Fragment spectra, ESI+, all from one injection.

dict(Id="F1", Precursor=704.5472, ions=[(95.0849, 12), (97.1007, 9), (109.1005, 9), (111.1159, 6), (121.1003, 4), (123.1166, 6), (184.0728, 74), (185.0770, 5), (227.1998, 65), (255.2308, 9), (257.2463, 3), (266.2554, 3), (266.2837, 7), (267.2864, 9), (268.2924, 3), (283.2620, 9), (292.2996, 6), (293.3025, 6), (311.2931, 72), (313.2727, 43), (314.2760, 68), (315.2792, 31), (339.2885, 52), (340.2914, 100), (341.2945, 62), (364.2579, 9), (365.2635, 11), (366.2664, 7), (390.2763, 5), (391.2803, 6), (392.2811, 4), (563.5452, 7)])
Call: By mass alone: 123.1166 C9H15+, 111.1159 C8H15+, 109.1005 C8H13+, 97.1007 C7H13+, 95.0849 C7H11+. It comes off at 58.4 min.

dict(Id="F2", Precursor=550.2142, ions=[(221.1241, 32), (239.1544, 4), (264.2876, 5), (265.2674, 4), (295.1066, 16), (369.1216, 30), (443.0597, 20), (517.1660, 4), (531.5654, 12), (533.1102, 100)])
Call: Likely siloxane background ion. A better scan would help confirm this. Confidence 0.93. It comes off at 59.5 min.

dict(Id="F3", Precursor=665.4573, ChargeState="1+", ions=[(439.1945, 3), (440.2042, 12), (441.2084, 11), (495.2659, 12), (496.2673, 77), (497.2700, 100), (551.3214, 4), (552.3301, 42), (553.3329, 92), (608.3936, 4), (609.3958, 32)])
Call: The ion is C42H64O4P+. The selected precursor is its M+2 isotope peak. It comes off at 60.3 min.

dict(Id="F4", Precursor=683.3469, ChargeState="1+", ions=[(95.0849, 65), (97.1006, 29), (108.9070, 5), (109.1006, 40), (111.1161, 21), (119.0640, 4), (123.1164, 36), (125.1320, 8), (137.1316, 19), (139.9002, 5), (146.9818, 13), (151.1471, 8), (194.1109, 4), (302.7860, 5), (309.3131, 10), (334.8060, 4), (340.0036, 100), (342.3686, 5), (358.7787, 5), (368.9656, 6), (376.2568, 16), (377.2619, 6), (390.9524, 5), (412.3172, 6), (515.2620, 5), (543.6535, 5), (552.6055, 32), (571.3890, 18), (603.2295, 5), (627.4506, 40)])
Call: By mass alone: 151.1471 C11H19+, 137.1316 C10H17+, 125.1320 C9H17+, 123.1164 C9H15+, 111.1161 C8H15+, 109.1006 C8H13+, 97.1006 C7H13+, 95.0849 C7H11+. It comes off at 58.4 min.

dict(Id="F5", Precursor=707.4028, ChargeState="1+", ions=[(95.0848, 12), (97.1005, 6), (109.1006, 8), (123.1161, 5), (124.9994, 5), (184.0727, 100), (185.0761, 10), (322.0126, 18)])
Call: By mass alone: 109.1006 C8H13+, 97.1005 C7H13+, 95.0848 C7H11+. It comes off at 60.4 min.

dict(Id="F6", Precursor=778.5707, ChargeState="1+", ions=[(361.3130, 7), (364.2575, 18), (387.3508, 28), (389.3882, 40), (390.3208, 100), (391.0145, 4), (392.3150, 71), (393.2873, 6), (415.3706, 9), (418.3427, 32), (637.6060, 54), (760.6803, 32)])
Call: The ion is C45H81NO7P+. A better scan would help confirm this. It comes off at 58.8 min.

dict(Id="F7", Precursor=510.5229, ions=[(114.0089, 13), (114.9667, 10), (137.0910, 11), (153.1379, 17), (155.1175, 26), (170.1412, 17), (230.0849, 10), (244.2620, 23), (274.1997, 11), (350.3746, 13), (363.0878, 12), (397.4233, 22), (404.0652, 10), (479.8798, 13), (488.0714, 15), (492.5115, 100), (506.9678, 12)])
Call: Tentative composition C33H68NO2+. It comes off at 60.4 min.

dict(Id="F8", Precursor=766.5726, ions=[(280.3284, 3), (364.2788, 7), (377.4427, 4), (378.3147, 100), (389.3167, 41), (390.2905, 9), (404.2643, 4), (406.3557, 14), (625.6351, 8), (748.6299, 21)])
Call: Tentative composition C44H81NO7P+. Class: Glycerophospholipids. Confidence 0.86. It comes off at 59.5 min.
Annotated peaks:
- 378.3147: C27H40N+

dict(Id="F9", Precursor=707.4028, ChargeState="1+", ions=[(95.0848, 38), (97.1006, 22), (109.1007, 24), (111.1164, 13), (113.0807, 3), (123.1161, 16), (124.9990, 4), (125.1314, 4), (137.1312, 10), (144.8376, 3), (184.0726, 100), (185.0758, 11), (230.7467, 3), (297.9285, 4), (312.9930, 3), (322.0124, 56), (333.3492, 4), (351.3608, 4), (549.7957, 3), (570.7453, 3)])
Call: By mass alone: 137.1312 C10H17+, 123.1161 C9H15+, 111.1164 C8H15+, 109.1007 C8H13+, 97.1006 C7H13+, 95.0848 C7H11+. It comes off at 58.8 min.

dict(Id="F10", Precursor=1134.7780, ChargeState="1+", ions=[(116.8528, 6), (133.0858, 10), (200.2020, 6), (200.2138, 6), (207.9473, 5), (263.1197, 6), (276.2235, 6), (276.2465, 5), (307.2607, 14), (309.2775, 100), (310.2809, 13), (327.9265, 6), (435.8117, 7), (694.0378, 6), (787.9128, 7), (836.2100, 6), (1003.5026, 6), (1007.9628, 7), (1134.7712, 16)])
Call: Tentative composition C60H112NO18+. A better scan would help confirm this. Confidence 0.73. It comes off at 60.6 min.
Annotated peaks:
- 133.0858: C6H13O3+
- 307.2607: C20H35O2+
- 309.2775: C20H37O2+
- 327.9265: C2H2NO18+
- 1134.7712: C60H112NO18+ precursor

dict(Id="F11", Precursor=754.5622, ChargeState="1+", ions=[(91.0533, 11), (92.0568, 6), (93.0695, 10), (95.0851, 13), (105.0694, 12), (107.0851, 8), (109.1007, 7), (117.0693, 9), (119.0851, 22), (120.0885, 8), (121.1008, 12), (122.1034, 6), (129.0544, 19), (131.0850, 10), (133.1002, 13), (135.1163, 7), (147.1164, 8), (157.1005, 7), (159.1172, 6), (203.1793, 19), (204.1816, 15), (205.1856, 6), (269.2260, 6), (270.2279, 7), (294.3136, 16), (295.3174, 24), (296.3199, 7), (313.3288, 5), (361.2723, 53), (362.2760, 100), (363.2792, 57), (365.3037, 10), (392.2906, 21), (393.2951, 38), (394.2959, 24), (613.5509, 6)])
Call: By mass alone: 157.1005 C12H13+, 147.1164 C11H15+, 135.1163 C10H15+, 133.1002 C10H13+, 131.0850 C10H11+, 129.0544 C6H9O3+, 121.1008 C9H13+, 119.0851 C9H11+, 117.0693 C9H9+, 109.1007 C8H13+, 107.0851 C8H11+, 105.0694 C8H9+, 95.0851 C7H11+, 93.0695 C7H9+, 91.0533 C7H7+. It comes off at 58.9 min.

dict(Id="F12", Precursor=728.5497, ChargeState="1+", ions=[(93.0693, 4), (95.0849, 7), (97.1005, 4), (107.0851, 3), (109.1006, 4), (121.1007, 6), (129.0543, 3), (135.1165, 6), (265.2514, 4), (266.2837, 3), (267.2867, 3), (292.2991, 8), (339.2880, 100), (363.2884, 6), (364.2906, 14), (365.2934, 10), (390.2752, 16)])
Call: By mass alone: 135.1165 C10H15+, 121.1007 C9H13+, 95.0849 C7H11+. It comes off at 58.3 min.

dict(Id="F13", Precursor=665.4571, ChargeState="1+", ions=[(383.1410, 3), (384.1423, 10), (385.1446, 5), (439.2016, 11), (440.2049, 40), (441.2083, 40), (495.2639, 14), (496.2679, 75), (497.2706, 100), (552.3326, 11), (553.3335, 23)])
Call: The ion is C42H64O4P+. The selected precursor is its M+2 isotope peak. It comes off at 59.2 min.

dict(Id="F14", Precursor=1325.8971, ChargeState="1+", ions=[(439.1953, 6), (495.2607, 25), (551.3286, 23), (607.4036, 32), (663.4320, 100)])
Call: The ion is C84H127O8P2+. This ion alone may not settle the call. Much of the strong signal is not assigned to this ion. It comes off at 59.4 min.

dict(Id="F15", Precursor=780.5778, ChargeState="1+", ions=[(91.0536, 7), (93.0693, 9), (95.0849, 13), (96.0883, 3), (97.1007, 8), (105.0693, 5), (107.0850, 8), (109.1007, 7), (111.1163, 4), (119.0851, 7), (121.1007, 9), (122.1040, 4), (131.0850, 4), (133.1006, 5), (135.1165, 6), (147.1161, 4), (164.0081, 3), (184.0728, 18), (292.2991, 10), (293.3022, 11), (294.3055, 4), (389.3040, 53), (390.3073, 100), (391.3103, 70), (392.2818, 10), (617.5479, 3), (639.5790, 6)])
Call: By mass alone: 135.1165 C10H15+, 133.1006 C10H13+, 121.1007 C9H13+, 119.0851 C9H11+, 109.1007 C8H13+, 107.0850 C8H11+, 105.0693 C8H9+, 97.1007 C7H13+, 95.0849 C7H11+, 93.0693 C7H9+, 91.0536 C7H7+. It comes off at 58.4 min.

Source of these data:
Source: Homo sapiens
Acquired on: LTQ Orbitrap Velos
Study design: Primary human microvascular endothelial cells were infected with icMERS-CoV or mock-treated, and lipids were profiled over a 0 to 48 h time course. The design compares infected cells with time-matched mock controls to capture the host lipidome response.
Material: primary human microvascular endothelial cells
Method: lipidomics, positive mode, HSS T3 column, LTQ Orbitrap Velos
Treatment: icMERS-CoV infection
Time: 12 h
Extract: MPLEx chloroform phase (lipids)
Project: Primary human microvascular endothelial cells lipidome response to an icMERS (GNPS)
